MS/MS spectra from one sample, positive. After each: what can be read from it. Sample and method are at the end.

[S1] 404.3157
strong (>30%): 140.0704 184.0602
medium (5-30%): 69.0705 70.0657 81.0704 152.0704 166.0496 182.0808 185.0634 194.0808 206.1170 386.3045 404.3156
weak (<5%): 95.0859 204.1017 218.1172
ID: Small ions: 152.0704 C8H10NO2+, 140.0704 C7H10NO2+. Eluted at 65.0 min.

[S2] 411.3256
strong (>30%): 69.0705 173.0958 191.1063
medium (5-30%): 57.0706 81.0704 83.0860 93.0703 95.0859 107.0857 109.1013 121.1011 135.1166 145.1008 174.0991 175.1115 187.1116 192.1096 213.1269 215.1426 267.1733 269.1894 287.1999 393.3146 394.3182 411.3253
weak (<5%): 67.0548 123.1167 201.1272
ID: Small ions: 145.1008 C11H13+, 135.1166 C10H15+, 109.1013 C8H13+, 107.0857 C8H11+, 95.0859 C7H11+. Eluted at 65.1 min.

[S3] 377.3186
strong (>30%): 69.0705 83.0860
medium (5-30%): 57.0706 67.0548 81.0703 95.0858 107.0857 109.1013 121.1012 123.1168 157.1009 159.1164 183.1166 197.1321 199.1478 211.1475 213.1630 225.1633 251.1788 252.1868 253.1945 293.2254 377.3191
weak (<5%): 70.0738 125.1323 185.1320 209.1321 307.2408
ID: Small ions: 159.1164 C12H15+, 157.1009 C12H13+, 123.1168 C9H15+, 109.1013 C8H13+, 107.0857 C8H11+, 95.0858 C7H11+. Eluted at 65.1 min.

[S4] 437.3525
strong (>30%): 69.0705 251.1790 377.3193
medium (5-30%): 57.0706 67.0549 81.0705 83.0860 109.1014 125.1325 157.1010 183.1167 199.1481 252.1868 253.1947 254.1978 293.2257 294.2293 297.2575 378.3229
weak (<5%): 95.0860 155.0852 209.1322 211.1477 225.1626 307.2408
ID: Small ions: 157.1010 C12H13+, 125.1325 C9H17+, 109.1014 C8H13+. Eluted at 65.1 min.

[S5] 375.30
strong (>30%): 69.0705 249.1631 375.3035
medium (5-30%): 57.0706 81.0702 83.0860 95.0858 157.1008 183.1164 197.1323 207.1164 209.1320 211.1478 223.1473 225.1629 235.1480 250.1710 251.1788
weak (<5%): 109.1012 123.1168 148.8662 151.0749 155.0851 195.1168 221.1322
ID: Small ions: 157.1008 C12H13+, 123.1168 C9H15+, 95.0858 C7H11+, 81.0702 C6H9+. Eluted at 65.1 min.

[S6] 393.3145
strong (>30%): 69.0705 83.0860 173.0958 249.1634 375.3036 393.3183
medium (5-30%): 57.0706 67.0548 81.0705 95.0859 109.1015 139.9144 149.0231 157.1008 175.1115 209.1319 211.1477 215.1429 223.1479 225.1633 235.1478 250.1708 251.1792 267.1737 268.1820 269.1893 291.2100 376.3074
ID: Small ions: 157.1008 C12H13+, 109.1015 C8H13+, 95.0859 C7H11+. Eluted at 65.1 min.

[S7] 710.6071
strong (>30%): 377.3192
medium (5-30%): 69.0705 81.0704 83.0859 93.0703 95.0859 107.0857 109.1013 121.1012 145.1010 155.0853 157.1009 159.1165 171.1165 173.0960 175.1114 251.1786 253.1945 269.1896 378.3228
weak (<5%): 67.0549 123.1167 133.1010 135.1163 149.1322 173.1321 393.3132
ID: Small ions: 171.1165 C13H15+, 159.1165 C12H15+, 157.1009 C12H13+, 155.0853 C12H11+, 145.1010 C11H13+, 109.1013 C8H13+, 107.0857 C8H11+, 95.0859 C7H11+. Eluted at 65.2 min.

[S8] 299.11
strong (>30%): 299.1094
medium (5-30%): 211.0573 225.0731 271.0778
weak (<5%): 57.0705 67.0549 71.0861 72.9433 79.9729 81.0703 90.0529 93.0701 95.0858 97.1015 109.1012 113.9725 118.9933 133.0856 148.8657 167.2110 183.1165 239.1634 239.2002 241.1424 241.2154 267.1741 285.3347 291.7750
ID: Small ions: 133.0856 C6H13O3+, 109.1012 C8H13+, 97.1015 C7H13+, 95.0858 C7H11+, 93.0701 C7H9+. Eluted at 65.2 min.

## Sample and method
Source: Aspergillus wentii
Acquired on: Q Exactive
Data set: FAC-MS A terreus
Accession: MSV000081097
